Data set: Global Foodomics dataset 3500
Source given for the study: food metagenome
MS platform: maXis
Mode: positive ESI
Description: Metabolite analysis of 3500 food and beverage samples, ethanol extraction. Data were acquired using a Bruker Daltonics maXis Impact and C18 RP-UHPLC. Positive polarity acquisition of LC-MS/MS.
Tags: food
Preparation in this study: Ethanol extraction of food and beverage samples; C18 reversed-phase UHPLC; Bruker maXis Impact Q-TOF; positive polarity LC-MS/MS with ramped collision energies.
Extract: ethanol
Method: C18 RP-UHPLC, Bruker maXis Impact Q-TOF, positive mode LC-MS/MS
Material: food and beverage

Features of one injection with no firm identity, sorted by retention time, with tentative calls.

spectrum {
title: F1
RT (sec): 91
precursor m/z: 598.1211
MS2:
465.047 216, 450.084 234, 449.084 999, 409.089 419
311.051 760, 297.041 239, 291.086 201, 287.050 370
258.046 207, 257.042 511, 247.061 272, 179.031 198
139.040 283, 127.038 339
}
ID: Small ions: 127.038 C6H7O3+. No confident formula. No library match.

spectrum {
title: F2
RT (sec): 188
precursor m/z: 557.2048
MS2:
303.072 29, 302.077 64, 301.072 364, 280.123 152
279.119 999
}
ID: Formula candidates: C33H30N2NaO5+, score 0.10. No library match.

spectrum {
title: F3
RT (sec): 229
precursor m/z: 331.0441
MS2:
331.044 487 C16H11O8+ (precursor), 317.025 134, 316.020 999 C15H8O8+•, 300.996 232
300.024 164, 299.017 765, 285.000 61, 283.995 63
272.999 95, 272.019 61, 271.021 337, 253.012 123
225.016 74, 167.031 66
}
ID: Tentatively 3,4'-Di-O-methylellagic acid, COc1cc2c(=O)oc3c(OC)c(O)cc4c(=O)oc(c1O)c2c34 or a related isomer (C16H10O8, [M+H]+). Estimated probability 0.52.
Ranked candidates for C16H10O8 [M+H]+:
COc1c(O)cc2c(=O)oc3c(OC)c(O)cc4c(=O)oc1c2c34: 0.18
3,4'-Di-O-methylellagic acid, COc1cc2c(=O)oc3c(OC)c(O)cc4c(=O)oc(c1O)c2c34: 0.17
4,4'-Di-O-methylellagic acid, COc1cc2c(=O)oc3c(O)c(OC)cc4c(=O)oc(c1O)c2c34: 0.05
COc1cc2oc(=O)c3cc(O)c(OC)c4oc(=O)c(c1O)c2c43: 0.03
not listed: 0.57

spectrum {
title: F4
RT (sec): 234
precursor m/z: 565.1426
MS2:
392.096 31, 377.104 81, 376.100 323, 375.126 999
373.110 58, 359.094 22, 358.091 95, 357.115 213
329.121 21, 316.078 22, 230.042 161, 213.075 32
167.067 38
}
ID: Formula candidates: C26H26N2NaO11+, score 0.17. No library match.

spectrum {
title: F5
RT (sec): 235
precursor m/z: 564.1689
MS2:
564.168 688 C24H31NNaO13+ (precursor), 392.098 30, 377.137 37, 376.126 154
375.126 999, 373.106 43 C23H17O5+, 358.118 48, 357.117 229 C16H21O9+
301.095 40, 230.040 116, 167.067 30, 146.061 25
}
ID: Likely formula C24H31NO13 ([M+Na]+, ion C24H31NNaO13+). This ion alone may not settle the call. Estimated probability 0.72.

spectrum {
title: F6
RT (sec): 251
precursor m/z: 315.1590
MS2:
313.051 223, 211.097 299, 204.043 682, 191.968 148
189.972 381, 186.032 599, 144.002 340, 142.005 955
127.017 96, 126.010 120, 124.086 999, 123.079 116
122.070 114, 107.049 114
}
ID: Ion formula probably C19H23O4+. This ion alone may not settle the call.

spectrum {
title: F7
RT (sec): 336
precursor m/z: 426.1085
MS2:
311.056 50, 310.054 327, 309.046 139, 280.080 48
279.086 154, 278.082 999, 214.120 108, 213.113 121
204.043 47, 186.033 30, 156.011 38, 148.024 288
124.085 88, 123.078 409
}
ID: No confident formula. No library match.

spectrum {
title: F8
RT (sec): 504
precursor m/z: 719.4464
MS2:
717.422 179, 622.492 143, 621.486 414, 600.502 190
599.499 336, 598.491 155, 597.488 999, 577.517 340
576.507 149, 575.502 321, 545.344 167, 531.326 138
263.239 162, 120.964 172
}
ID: No confident formula. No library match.

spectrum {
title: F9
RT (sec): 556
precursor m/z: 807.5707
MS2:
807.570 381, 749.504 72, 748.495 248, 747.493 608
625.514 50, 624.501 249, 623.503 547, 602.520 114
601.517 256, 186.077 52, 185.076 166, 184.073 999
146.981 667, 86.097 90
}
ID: Probably PC 38:6, C46H80NO8P, as [M+H]+. The selected precursor is its M+1 isotope peak. Estimated probability 0.71.

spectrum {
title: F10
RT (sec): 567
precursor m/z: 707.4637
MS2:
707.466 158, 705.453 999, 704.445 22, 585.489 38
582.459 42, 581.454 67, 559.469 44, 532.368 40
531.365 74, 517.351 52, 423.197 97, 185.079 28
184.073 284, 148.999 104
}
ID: Composition C38H69NaO8P+; not identified further. This ion alone may not settle the call.

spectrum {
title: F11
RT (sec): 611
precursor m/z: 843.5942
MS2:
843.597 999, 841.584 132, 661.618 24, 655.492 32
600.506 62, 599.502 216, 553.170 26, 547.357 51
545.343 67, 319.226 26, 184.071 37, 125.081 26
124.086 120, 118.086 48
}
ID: Tentatively the lipid PS 40:3 (C46H84NO10P, [M+H]+). The selected precursor is its M+1 isotope peak. Estimated probability 0.62.

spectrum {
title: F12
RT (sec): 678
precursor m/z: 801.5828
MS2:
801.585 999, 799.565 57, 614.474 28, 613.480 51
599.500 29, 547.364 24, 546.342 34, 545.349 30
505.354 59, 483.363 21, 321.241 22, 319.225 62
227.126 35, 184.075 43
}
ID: Ion formula probably C44H83NO9P+. The selected precursor is its M+1 isotope peak. Estimated probability 0.51.

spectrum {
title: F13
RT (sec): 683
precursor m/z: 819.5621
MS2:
819.562 999 C44H81N2NaO8P+ (precursor), 817.619 26, 687.482 16, 655.599 17
654.608 18, 644.536 19, 643.523 28, 637.596 19 C41H78N2NaO+
636.597 31, 573.483 18, 538.307 39, 537.304 145 C26H47N2NaO6P+
509.306 17, 124.087 20
}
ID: Ion formula probably C44H81N2NaO8P+. This ion alone may not settle the call. Estimated probability 0.77.

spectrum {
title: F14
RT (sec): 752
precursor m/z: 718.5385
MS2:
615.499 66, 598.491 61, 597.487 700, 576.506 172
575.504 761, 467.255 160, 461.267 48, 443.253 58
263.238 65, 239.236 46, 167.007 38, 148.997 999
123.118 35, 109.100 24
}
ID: Composition C39H77NO8P+; not identified further.
